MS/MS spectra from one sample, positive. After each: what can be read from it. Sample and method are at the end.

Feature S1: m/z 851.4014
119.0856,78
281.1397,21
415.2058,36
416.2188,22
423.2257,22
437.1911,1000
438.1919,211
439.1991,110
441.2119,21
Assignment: Best ion formula, uncertain: C48H60NaO12+. Confidence 0.79. tR 6.1 min.
Peaks: 119.0856 = C9H11+
Candidates for C24H30O6 [2M+Na]+, with the chance of each: 0.30 Eplerenone, COC(=O)C1CC2=CC(=O)CCC2(C)C23OC2CC2(C)C(CCC24CCC(=O)O4)C13; 0.70 not listed

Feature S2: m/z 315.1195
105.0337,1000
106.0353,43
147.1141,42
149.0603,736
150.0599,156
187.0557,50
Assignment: Best ion formula, uncertain: C18H19O5+. Another ion of the same compound would help confirm this. Confidence 0.65. tR 6.4 min.
Peaks: 105.0337 = C7H5O+; 147.1141 = C11H15+

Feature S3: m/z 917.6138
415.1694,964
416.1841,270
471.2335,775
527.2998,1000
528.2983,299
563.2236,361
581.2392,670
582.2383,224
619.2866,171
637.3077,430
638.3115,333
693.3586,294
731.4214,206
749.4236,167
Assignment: Best ion formula, uncertain: C56H85O10+. Confidence 0.58. tR 10.0 min.
Peaks: 471.2335 = C27H35O7+; 527.2998 = C31H43O7+; 563.2236 = C32H35O9+; 619.2866 = C36H43O9+; 693.3586 = C40H53O10+; 749.4236 = C44H61O10+
Candidates for C56H84O10 [M+H]+, with the chance of each: 0.41 CC(C)(C)c1cc(CCC(=O)OCC(CO)(COC(=O)CCc2cc(C(C)(C)C)c(O)c(C(C)(C)C)c2)COC(=O)CCc2cc(C(C)(C)C)c(O)c(C(C)(C)C)c2)cc(C(C)(C)C)c1O; 0.59 not listed

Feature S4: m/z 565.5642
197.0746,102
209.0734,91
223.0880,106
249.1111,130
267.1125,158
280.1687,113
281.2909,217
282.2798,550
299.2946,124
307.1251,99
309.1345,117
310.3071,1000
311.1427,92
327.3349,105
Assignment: Best ion formula, uncertain: C36H73N2O2+. This spectrum alone may not be enough to confirm it. Confidence 0.71. tR 10.5 min.
Peaks: 281.2909 = C18H37N2+; 299.2946 = C19H39O2+; 310.3071 = C20H40NO+; 327.3349 = C20H43N2O+
Candidates for C36H72N2O2 [M+H]+, with the chance of each: 0.10 N-[2-(hexadecanoylamino)ethyl]octadecanamide, CCCCCCCCCCCCCCCCCC(=O)NCCNC(=O)CCCCCCCCCCCCCCC; 0.04 CCCCCCCCCCCCCCCC(=O)NCCN(CC)C(=O)CCCCCCCCCCCCCCC (in silico); 0.86 not listed

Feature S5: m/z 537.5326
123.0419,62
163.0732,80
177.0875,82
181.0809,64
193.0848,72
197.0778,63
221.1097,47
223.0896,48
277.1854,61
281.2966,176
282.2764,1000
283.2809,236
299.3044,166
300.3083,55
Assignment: Best ion formula, uncertain: C34H69N2O2+. Confidence 0.51. tR 10.5 min.
Peaks: 123.0419 = C7H7O2+; 282.2764 = C18H36NO+; 299.3044 = C18H39N2O+
Candidates for C34H68N2O2 [M+H]+, with the chance of each: 0.39 N-[2-(hexadecanoylamino)ethyl]hexadecanamide, CCCCCCCCCCCCCCCC(=O)NCCNC(=O)CCCCCCCCCCCCCCC; 0.61 not listed

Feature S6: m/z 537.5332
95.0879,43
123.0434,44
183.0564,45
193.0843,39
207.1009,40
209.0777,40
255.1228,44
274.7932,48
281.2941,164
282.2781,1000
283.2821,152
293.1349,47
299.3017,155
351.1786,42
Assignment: Tentatively N-[2-(hexadecanoylamino)ethyl]hexadecanamide, CCCCCCCCCCCCCCCC(=O)NCCNC(=O)CCCCCCCCCCCCCCC or a related isomer (C34H68N2O2, [M+H]+). Class: Fatty Acyls. Confidence 0.65. tR 10.5 min.
Peaks: 123.0434 = C7H7O2+; 281.2941 = C18H37N2+; 282.2781 = C18H36NO+; 299.3017 = C18H39N2O+
Candidates for C34H68N2O2 [M+H]+, with the chance of each: 0.65 N-[2-(hexadecanoylamino)ethyl]hexadecanamide, CCCCCCCCCCCCCCCC(=O)NCCNC(=O)CCCCCCCCCCCCCCC; 0.35 not listed

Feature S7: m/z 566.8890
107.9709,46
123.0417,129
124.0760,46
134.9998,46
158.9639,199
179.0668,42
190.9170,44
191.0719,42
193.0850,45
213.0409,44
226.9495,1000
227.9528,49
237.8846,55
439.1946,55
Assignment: Reads as salt cluster ion (C8O8F12Na5+). Confidence 0.86. tR 13.2 min.

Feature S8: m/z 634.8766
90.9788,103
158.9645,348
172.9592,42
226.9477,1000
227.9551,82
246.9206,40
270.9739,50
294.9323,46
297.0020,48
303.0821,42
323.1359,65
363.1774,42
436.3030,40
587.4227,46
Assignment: Likely inorganic or metal-containing ion. Confidence 0.80. tR 13.2 min.

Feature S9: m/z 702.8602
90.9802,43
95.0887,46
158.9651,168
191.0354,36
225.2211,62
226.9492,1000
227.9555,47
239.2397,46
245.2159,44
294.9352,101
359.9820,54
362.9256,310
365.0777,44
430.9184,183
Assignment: Reads as salt cluster ion (C7H14O21P2Na9+). This scan alone may not settle the call. Confidence 0.75. tR 13.2 min.

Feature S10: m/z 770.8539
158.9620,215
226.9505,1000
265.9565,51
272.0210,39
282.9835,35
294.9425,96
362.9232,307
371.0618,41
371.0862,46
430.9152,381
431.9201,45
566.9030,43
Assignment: Reads as salt cluster ion (C11H7O18F6Na10+). Confidence 0.90. tR 13.2 min.

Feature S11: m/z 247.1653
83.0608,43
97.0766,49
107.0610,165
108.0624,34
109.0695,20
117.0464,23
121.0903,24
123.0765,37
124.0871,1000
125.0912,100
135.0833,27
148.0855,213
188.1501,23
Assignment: Best ion formula, uncertain: C12H19N6+. Confidence 0.74. tR 13.2 min.
Peaks: 83.0608 = C4H7N2+; 97.0766 = C5H9N2+; 124.0871 = C6H10N3+; 148.0855 = C8H10N3+ (loss of C4H9N3)

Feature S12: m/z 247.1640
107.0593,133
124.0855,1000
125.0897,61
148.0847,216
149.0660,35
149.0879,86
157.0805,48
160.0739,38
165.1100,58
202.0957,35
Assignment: Best ion formula, uncertain: C12H19N6+. Confidence 0.74. tR 13.3 min.
Peaks: 107.0593 = C6H7N2+; 124.0855 = C6H10N3+; 148.0847 = C8H10N3+ (loss of C4H9N3)

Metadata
Instrument: maXis
Run details: method: LC-MS maXis; run type: blank
Title: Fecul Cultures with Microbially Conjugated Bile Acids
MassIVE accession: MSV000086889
